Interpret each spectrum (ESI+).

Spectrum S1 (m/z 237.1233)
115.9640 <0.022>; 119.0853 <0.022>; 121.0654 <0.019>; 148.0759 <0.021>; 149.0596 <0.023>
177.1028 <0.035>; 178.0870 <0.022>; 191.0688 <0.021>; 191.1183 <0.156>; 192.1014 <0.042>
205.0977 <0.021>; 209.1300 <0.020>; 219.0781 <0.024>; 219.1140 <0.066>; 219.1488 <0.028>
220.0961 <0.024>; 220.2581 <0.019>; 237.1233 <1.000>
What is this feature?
Ion C12H17N2O3+, likely [M+H]+ of C12H16N2O3; structure open. (p = 0.73). RT = 1.7 min.
Ranked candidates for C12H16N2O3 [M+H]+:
- Cyclobarbital, CCC1(C2=CCCCC2)C(=O)NC(=O)NC1=O 31%
- none of these 69%
Assigned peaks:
- 237.1233 C12H17N2O3+ precursor
- 219.1140 C12H15N2O2+ loss of H2O
- 209.1300 C11H17N2O2+ loss of CO
- 205.0977 C11H13N2O2+ loss of CH4O
- 191.1183 C11H15N2O+ loss of CH2O2
- 178.0870 C10H12NO2+ loss of C2H5NO
- 177.1028 C10H13N2O+ loss of C2H4O2
- 149.0596 C9H9O2+ loss of C3H8N2O
- 148.0759 C9H10NO+ loss of C3H7NO2
- 121.0654 C8H9O+
- 119.0853 C9H11+

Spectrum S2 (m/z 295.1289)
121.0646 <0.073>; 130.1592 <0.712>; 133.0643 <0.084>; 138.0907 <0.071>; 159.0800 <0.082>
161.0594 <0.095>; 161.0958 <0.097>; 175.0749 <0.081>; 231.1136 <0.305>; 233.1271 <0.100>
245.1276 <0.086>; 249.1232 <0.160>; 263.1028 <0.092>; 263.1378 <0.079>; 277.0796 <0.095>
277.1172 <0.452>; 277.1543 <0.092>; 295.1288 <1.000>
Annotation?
Best ion formula, uncertain: C14H19N2O5+. RT = 1.7 min

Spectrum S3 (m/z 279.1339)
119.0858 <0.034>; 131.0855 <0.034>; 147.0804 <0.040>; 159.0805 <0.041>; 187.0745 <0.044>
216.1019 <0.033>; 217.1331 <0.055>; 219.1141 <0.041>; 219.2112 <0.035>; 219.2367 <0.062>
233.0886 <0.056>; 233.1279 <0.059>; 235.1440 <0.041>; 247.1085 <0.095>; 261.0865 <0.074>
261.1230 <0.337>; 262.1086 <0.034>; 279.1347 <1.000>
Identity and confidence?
Best ion formula, uncertain: C14H19N2O4+. RT = 1.8 min

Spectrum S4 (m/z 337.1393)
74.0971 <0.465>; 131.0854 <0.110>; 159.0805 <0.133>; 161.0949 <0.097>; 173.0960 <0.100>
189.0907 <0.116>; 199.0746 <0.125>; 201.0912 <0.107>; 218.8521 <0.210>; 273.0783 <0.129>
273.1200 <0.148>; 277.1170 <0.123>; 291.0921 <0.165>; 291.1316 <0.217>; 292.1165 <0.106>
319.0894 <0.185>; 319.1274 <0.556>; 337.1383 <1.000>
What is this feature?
By mass alone: 159.0805 C11H11O+, 131.0854 C10H11+, 74.0971 C4H12N+. RT = 1.9 min

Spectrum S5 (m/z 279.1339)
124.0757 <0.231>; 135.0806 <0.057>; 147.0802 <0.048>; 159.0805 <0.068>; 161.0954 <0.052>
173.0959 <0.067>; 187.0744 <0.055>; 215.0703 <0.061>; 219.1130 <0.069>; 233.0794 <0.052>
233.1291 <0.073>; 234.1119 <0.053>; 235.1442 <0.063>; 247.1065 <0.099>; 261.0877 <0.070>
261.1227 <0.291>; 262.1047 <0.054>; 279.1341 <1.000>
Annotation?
Ion formula C14H19N2O4+; adduct and structure open. (p = 0.95). RT = 2.0 min.
Assigned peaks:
- 279.1341 C14H19N2O4+ precursor
- 235.1442 C13H19N2O2+ loss of CO2
- 233.1291 C13H17N2O2+ loss of CH2O2
- 219.1130 C12H15N2O2+ loss of C2H4O2
- 215.0703 C13H11O3+ loss of CH8N2O
- 173.0959 C12H13O+
- 159.0805 C11H11O+
- 147.0802 C10H11O+
- 135.0806 C9H11O+
- 124.0757 C7H10NO+

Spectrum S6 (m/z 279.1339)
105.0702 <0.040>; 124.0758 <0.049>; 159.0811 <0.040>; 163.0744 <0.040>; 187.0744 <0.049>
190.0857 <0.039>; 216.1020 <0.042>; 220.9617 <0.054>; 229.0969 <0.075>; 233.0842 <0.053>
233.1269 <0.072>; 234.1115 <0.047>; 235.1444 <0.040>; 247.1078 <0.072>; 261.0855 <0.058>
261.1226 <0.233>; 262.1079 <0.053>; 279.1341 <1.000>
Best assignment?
Best ion formula, uncertain: C14H19N2O4+. A better scan would help confirm this. RT = 1.9 min

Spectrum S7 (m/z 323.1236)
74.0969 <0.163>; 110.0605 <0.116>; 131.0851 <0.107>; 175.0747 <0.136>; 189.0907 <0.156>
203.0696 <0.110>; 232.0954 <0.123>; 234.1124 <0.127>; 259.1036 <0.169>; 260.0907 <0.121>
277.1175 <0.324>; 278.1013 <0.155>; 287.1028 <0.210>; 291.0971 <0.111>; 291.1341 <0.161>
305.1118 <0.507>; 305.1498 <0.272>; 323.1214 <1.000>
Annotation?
Losses from the precursor: CH4O to 291.0971, 2 H2O to 287.1028. By mass alone: 110.0605 C6H8NO+, 74.0969 C4H12N+. RT = 1.8 min

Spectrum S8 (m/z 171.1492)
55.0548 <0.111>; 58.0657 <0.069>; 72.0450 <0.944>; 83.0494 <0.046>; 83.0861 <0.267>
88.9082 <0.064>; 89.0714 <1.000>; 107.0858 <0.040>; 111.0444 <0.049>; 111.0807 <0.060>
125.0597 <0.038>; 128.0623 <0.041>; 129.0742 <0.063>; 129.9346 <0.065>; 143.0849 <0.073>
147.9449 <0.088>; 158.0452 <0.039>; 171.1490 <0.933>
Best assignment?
Ion C9H19N2O+, likely [M+H]+ of C9H18N2O; structure open. (p = 0.89). RT = 1.7 min.
Ranked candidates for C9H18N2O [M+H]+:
- 3-Cyclohexyl-1,1-dimethylurea, CN(C)C(=O)NC1CCCCC1 48%
- none of these 52%
Assigned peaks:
- 171.1490 C9H19N2O+ precursor
- 111.0807 C7H11O+ loss of C2H8N2
- 107.0858 C8H11+ loss of CH8N2O
- 89.0714 C3H9N2O+ loss of C6H10
- 83.0861 C6H11+ loss of C3H8N2O
- 83.0494 C5H7O+ loss of C4H12N2
- 72.0450 C3H6NO+ loss of C6H13N
- 58.0657 C3H8N+
- 55.0548 C4H7+

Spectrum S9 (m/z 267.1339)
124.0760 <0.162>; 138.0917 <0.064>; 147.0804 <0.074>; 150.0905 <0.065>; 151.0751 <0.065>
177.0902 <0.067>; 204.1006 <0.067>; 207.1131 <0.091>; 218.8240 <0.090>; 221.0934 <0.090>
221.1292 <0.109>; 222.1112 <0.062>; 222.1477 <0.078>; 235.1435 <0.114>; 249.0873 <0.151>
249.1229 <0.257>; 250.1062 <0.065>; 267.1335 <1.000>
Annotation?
Ion C13H19N2O4+, likely [M+H]+ of C13H18N2O4; structure open. (p = 0.80). RT = 1.8 min.
Ranked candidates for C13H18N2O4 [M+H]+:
- COc1cc(OC)nc(C2CCCCC2C(=O)O)n1 20%
- Atransfusarin, COC(=O)CNC(=O)c1ccc(CCC(C)O)cn1 6%
- gamma-glutamyltyramine, NC(CCC(=O)NCCc1ccc(O)cc1)C(=O)O 4%
- none of these 70%
Assigned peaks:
- 267.1335 C13H19N2O4+ precursor
- 221.1292 C12H17N2O2+ loss of CH2O2
- 221.0934 C11H13N2O3+ loss of C2H6O
- 207.1131 C11H15N2O2+ loss of C2H4O2
- 151.0751 C9H11O2+
- 147.0804 C10H11O+
- 138.0917 C8H12NO+
- 124.0760 C7H10NO+

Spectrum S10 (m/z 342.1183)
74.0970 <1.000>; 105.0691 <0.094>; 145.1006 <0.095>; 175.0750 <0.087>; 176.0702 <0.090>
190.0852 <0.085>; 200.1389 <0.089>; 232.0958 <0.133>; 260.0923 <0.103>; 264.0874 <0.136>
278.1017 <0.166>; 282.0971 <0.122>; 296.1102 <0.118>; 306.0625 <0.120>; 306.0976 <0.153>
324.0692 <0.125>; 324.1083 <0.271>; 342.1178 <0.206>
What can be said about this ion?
Ion C15H20NO8+, likely [M+H]+ of C15H19NO8; structure open. (p = 0.73). RT = 1.9 min.
Assigned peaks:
- 342.1178 C15H20NO8+ precursor
- 324.1083 C15H18NO7+ loss of H2O
- 306.0976 C15H16NO6+ loss of 2 H2O
- 282.0971 C13H16NO6+ loss of C2H4O2
- 264.0874 C13H14NO5+ loss of C2H6O3
- 260.0923 C14H14NO4+ loss of CH6O4
- 176.0702 C10H10NO2+
- 175.0750 C11H11O2+
- 74.0970 C4H12N+

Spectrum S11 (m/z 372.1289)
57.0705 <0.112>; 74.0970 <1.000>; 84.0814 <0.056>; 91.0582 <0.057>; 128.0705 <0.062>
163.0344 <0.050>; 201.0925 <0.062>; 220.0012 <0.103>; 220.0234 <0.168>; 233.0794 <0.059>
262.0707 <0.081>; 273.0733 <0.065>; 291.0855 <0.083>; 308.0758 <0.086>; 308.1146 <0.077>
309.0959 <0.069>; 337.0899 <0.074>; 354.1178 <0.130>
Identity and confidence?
Ion C16H22NO9+, likely [M+H]+ of C16H21NO9; structure open. A better scan would help confirm this. (p = 0.77). RT = 1.8 min.
Assigned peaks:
- 308.1146 C15H18NO6+ loss of CH2O2 + H2O
- 201.0925 C13H13O2+
- 128.0705 C6H10NO2+
- 84.0814 C5H10N+
- 74.0970 C4H12N+
- 57.0705 C4H9+

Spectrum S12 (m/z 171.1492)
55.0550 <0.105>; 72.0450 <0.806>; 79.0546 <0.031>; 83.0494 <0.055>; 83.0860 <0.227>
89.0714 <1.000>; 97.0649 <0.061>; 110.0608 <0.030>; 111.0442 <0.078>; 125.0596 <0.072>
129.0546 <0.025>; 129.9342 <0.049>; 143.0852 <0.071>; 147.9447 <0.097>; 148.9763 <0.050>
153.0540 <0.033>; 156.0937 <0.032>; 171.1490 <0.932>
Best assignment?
Ion C9H19N2O+, likely [M+H]+ of C9H18N2O; structure open. (p = 0.87). RT = 1.8 min.
Ranked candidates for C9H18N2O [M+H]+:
- 3-Cyclohexyl-1,1-dimethylurea, CN(C)C(=O)NC1CCCCC1 14%
- none of these 86%
Assigned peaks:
- 171.1490 C9H19N2O+ precursor
- 97.0649 C6H9O+ loss of C3H10N2
- 89.0714 C3H9N2O+ loss of C6H10
- 83.0860 C6H11+ loss of C3H8N2O
- 83.0494 C5H7O+ loss of C4H12N2
- 72.0450 C3H6NO+ loss of C6H13N
- 55.0550 C4H7+

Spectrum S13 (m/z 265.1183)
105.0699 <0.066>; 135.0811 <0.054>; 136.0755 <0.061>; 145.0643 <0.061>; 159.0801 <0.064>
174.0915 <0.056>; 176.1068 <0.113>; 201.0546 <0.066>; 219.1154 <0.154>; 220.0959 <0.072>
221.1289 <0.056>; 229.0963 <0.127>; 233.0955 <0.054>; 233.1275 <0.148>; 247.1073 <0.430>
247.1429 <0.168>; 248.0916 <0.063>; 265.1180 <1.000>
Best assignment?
Ion formula C13H17N2O4+; adduct and structure open. A better scan would help confirm this. RT = 1.9 min

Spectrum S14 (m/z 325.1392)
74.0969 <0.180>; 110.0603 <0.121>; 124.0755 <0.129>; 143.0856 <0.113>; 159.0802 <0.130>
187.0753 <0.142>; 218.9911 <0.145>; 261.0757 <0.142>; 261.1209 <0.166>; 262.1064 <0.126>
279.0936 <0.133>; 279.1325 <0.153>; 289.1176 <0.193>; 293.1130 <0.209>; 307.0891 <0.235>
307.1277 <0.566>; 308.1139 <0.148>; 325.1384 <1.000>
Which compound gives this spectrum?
Ion formula C15H21N2O6+; adduct and structure open. RT = 1.8 min

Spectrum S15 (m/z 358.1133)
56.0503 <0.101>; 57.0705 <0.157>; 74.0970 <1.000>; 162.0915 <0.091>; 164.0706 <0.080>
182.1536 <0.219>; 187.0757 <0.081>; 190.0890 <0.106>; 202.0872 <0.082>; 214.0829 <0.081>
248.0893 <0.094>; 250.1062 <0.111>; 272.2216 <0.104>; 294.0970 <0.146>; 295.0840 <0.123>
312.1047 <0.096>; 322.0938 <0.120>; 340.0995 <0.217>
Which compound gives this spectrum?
Best ion formula, uncertain: C15H20NO9+. (p = 0.82). RT = 1.7 min.
Assigned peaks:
- 322.0938 C15H16NO7+ loss of 2 H2O
- 202.0872 C12H12NO2+
- 187.0757 C12H11O2+
- 164.0706 C9H10NO2+
- 162.0915 C10H12NO+
- 74.0970 C4H12N+
- 57.0705 C4H9+
- 56.0503 C3H6N+

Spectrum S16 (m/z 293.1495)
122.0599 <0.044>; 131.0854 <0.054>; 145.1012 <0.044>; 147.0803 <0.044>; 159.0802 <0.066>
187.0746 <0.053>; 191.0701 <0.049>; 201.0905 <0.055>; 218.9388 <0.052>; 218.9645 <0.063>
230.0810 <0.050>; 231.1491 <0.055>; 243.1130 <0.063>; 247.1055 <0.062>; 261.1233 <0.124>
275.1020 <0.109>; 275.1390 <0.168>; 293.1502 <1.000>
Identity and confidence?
Best ion formula, uncertain: C15H21N2O4+. (p = 0.73). RT = 1.9 min.
Assigned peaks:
- 293.1502 C15H21N2O4+ precursor
- 275.1390 C15H19N2O3+ loss of H2O
- 261.1233 C14H17N2O3+ loss of CH4O
- 243.1130 C14H15N2O2+ loss of CH6O2
- 231.1491 C14H19N2O+ loss of CH2O3
- 230.0810 C13H12NO3+ loss of C2H9NO
- 191.0701 C11H11O3+
- 159.0802 C11H11O+
- 147.0803 C10H11O+
- 145.1012 C11H13+
- 131.0854 C10H11+
- 122.0599 C7H8NO+

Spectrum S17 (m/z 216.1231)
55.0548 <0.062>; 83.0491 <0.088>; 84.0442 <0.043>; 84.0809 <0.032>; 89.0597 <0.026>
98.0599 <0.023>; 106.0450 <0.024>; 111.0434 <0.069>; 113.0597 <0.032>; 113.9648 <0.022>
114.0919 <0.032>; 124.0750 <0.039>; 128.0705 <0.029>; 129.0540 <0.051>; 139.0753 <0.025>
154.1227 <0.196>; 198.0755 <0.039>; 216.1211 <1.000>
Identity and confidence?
Losses from the precursor: C5H8O4 to 84.0809. By mass alone: 154.1227 C9H16NO+, 128.0705 C6H10NO2+, 114.0919 C6H12NO+, 113.0597 C6H9O2+, 98.0599 C5H8NO+, 89.0597 C4H9O2+, 84.0809 C5H10N+, 84.0442 C4H6NO+, 83.0491 C5H7O+, 55.0548 C4H7+. Possible markers: 84.0809 (lysine or pipecolate immonium), 84.0442 (glutamate or glutamine fragment). RT = 1.7 min

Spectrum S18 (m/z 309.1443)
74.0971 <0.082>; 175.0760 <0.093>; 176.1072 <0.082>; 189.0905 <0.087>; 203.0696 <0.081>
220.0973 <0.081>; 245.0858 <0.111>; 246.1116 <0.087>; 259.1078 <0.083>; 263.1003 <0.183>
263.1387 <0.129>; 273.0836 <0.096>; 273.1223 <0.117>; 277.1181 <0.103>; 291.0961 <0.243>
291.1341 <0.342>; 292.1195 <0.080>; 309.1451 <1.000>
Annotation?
Ion C15H21N2O5+, likely [M+H]+ of C15H20N2O5; structure open. (p = 0.79). RT = 2.0 min.
Assigned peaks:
- 309.1451 C15H21N2O5+ precursor
- 292.1195 C15H18NO5+ loss of NH3
- 291.1341 C15H19N2O4+ loss of H2O
- 277.1181 C14H17N2O4+ loss of CH4O
- 259.1078 C14H15N2O3+ loss of CH6O2
- 220.0973 C12H14NO3+ loss of C3H7NO2
- 176.1072 C11H14NO+
- 175.0760 C11H11O2+
- 74.0971 C4H12N+

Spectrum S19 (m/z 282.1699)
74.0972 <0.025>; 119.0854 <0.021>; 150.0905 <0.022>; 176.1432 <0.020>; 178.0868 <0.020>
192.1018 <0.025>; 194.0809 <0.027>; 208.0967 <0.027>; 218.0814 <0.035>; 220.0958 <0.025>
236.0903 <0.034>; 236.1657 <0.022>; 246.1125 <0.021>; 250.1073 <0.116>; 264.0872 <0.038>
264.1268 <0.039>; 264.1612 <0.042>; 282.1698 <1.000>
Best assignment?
Ion formula C15H24NO4+; adduct and structure open. RT = 1.7 min

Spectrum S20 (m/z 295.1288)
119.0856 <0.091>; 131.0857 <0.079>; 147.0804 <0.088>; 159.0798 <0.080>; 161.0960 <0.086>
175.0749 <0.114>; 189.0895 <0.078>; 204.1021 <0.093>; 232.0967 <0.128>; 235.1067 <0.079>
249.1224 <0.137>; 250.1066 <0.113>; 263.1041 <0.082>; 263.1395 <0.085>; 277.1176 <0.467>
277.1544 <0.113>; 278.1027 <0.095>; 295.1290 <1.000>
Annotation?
Ion C14H19N2O5+, likely [M+H]+ of C14H18N2O5; structure open. RT = 1.9 min

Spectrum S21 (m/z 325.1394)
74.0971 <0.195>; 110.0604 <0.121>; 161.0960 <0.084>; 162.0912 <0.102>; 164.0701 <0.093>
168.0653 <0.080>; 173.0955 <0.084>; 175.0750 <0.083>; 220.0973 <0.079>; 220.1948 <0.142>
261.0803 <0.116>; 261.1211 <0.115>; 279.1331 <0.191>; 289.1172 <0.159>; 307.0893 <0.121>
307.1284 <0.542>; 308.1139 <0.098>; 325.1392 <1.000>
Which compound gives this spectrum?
Best ion formula, uncertain: C15H21N2O6+. (p = 0.58). RT = 1.7 min.
Assigned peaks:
- 325.1392 C15H21N2O6+ precursor
- 308.1139 C15H18NO6+ loss of NH3
- 220.0973 C12H14NO3+
- 175.0750 C11H11O2+
- 168.0653 C8H10NO3+
- 164.0701 C9H10NO2+
- 162.0912 C10H12NO+
- 161.0960 C11H13O+
- 110.0604 C6H8NO+
- 74.0971 C4H12N+

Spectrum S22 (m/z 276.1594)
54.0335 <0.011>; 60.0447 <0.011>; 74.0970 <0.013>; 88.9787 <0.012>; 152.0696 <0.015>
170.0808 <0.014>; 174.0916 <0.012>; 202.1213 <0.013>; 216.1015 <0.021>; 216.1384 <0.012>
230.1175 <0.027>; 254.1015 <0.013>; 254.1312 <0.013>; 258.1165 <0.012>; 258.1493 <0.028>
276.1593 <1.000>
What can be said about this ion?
Ion C16H22NO3+, likely [M+H]+ of C16H21NO3; structure open. (p = 0.72). RT = 1.8 min.
Ranked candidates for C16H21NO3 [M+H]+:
- Annotine, CC12CC34C5CCCN3CC=CC4(O)C1CC5OC2=O 14%
- none of these 86%
Assigned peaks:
- 276.1593 C16H22NO3+ precursor
- 258.1493 C16H20NO2+ loss of H2O
- 230.1175 C14H16NO2+ loss of C2H6O
- 216.1384 C14H18NO+ loss of C2H4O2
- 174.0916 C11H12NO+
- 170.0808 C8H12NO3+
- 74.0970 C4H12N+
- 60.0447 C2H6NO+
- 54.0335 C3H4N+

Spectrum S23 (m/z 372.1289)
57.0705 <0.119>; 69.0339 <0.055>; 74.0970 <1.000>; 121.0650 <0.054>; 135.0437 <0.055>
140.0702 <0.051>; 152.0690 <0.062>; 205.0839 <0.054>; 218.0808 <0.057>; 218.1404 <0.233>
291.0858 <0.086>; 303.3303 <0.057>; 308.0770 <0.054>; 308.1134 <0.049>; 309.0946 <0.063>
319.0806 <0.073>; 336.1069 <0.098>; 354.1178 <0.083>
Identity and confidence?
Best ion formula, uncertain: C16H22NO9+. (p = 0.64). RT = 1.9 min.
Assigned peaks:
- 308.1134 C15H18NO6+ loss of CH2O2 + H2O
- 308.0770 C14H14NO7+ loss of C2H8O2
- 218.0808 C12H12NO3+
- 140.0702 C7H10NO2+
- 135.0437 C8H7O2+
- 121.0650 C8H9O+
- 74.0970 C4H12N+
- 69.0339 C4H5O+
- 57.0705 C4H9+

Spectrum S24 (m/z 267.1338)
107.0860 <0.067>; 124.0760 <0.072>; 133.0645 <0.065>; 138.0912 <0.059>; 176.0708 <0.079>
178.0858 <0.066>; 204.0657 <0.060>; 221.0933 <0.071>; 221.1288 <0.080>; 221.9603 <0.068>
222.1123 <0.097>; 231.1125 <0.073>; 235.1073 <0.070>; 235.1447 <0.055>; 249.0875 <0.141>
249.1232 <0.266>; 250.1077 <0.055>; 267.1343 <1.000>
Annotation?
Best ion formula, uncertain: C13H19N2O4+. (p = 0.85). RT = 1.7 min.
Assigned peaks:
- 267.1343 C13H19N2O4+ precursor
- 250.1077 C13H16NO4+ loss of NH3
- 249.1232 C13H17N2O3+ loss of H2O
- 231.1125 C13H15N2O2+ loss of 2 H2O
- 222.1123 C12H16NO3+ loss of CH3NO
- 221.1288 C12H17N2O2+ loss of CH2O2
- 221.0933 C11H13N2O3+ loss of C2H6O
- 204.0657 C11H10NO3+ loss of C2H9NO
- 178.0858 C10H12NO2+ loss of C3H7NO2
- 176.0708 C10H10NO2+ loss of C3H9NO2
- 138.0912 C8H12NO+
- 133.0645 C9H9O+
- 124.0760 C7H10NO+
- 107.0860 C8H11+

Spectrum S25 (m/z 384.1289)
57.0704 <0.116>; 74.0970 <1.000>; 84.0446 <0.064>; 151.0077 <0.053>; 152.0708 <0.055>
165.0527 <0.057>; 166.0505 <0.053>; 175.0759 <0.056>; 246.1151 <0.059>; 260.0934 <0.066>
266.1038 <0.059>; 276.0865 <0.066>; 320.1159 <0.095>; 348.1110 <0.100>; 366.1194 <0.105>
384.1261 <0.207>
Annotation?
Best ion formula, uncertain: C17H22NO9+. A better scan would help confirm this. (p = 0.85). RT = 1.7 min.
Assigned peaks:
- 384.1261 C17H22NO9+ precursor
- 366.1194 C17H20NO8+ loss of H2O
- 276.0865 C14H14NO5+
- 266.1038 C13H16NO5+
- 260.0934 C14H14NO4+
- 175.0759 C11H11O2+
- 166.0505 C8H8NO3+
- 152.0708 C8H10NO2+
- 84.0446 C4H6NO+
- 74.0970 C4H12N+
- 57.0704 C4H9+

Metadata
Source given for the study: environmental samples
Acquired on: Q Exactive
Preparation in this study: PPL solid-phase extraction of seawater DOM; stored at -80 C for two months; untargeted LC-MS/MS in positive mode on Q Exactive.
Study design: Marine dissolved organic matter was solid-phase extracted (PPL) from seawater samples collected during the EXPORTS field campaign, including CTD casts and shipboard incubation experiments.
Setting: CTD cast seawater
Material: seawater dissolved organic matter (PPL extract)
Method: LC-MS/MS positive mode, Q Exactive
Data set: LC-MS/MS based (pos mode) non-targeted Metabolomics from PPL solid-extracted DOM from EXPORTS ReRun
Keywords: dom, EXPORTS, Marine Metabolomics
